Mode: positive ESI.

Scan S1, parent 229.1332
108.045 100 C6H6NO+
181.097 72
148.076 69 C9H10NO+ (loss of C5H7N)
229.133 50 precursor
125.071 21 C6H9N2O+
224.852 13
70.066 8 C4H8N+
160.131 6
105.070 5 C8H9+
173.008 5
220.781 5
Result: Likely formula C14H16N2O ([M+H]+, ion C14H17N2O+). Elutes at 226 s.
Chance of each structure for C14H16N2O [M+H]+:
  1-methyl-N-(2-phenylethyl)pyrrole-2-carboxamide, Cn1cccc1C(=O)NCCc1ccccc1 (10%)
  none of these (90%)

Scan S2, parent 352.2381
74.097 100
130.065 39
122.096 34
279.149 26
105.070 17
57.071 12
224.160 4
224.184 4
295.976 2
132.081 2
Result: Small ions: 130.065 C9H8N+, 122.096 C8H12N+, 105.070 C8H9+. No formula scored well. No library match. Elutes at 271 s.

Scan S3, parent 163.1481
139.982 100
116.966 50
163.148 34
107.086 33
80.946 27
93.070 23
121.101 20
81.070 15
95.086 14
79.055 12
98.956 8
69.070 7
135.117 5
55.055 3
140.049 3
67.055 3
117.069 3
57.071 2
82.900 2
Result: Ion formula C12H19+; adduct and structure open. Some main peaks are unassigned, so the spectrum may be mixed. Elutes at 286 s.

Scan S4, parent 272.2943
272.295 100 precursor
90.055 46
62.061 45 C2H8NO+
57.071 40 C4H9+
71.086 28 C5H11+
217.940 16
85.102 15 C6H13+
95.086 5 C7H11+
185.070 4
109.101 3 C8H13+
83.086 2 C6H11+
67.055 2
254.284 2
193.928 1
99.117 1
Result: Ion formula probably C17H38NO+. Elutes at 331 s.
Chance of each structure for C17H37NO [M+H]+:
  CCCCCCCCCCCCCC(C)NCCO (in silico) (11%)
  none of these (89%)

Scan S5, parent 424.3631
89.060 100
133.086 50
239.149 21 C10H23O6+
217.903 8
177.112 6
151.096 5 C6H15O4+
195.122 3
107.071 3
57.070 3
Result: [M+NH4]+ of C22H46O6; probably Laureth-5, CCCCCCCCCCCCOCCOCCOCCOCCOCCO or a near isomer. Elutes at 355 s.
Chance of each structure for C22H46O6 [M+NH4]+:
  Laureth-5, CCCCCCCCCCCCOCCOCCOCCOCCOCCO (48%)
  CCCCCCCCCCC(C)OCCOCCOCCOCCOCCO (17%)
  CCCCCCCCCC(CC)OCCOCCOCCOCCOCCO (9%)
  CCCCCCCC(CCCC)OCCOCCOCCOCCOCCO (4%)
  none of these (22%)

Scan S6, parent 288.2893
288.290 100 precursor
219.122 49
106.086 41 C4H12NO2+
88.076 17 C4H10NO+
57.070 14 C4H9+
71.086 12 C5H11+
284.920 7
93.046 6
52.917 5
Result: Ion formula C17H38NO2+; adduct and structure open. Elutes at 441 s.
Chance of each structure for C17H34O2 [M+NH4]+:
  Methyl hexadecanoate, CCCCCCCCCCCCCCCC(=O)OC (30%)
  FA 17:0, CCCCCCCCCCCCCCCCC(=O)O (13%)
  none of these (57%)

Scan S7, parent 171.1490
89.071 100 C3H9N2O+ (loss of C6H10)
72.045 82 C3H6NO+ (loss of C6H13N)
171.149 75 precursor
83.086 20 C6H11+ (loss of C3H8N2O)
55.055 10 C4H7+
85.011 7
63.940 7
72.000 6
Result: Likely formula C9H18N2O ([M+H]+, ion C9H19N2O+). Elutes at 458 s.
Chance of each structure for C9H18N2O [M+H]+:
  3-Cyclohexyl-1,1-dimethylurea, CN(C)C(=O)NC1CCCCC1 (28%)
  none of these (72%)

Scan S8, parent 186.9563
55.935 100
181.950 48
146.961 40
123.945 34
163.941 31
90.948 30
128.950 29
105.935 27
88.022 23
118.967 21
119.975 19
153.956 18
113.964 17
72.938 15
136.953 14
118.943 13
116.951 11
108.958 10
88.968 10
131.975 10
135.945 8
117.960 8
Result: Likely inorganic or metal-containing ion. Elutes at 505 s.

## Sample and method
Organism or sample type: Escherichia coli
Mass spectrometer: Q Exactive HF
Preparation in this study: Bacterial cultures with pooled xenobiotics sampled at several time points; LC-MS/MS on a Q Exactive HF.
Time: time point 2
Method: Q Exactive HF
Project: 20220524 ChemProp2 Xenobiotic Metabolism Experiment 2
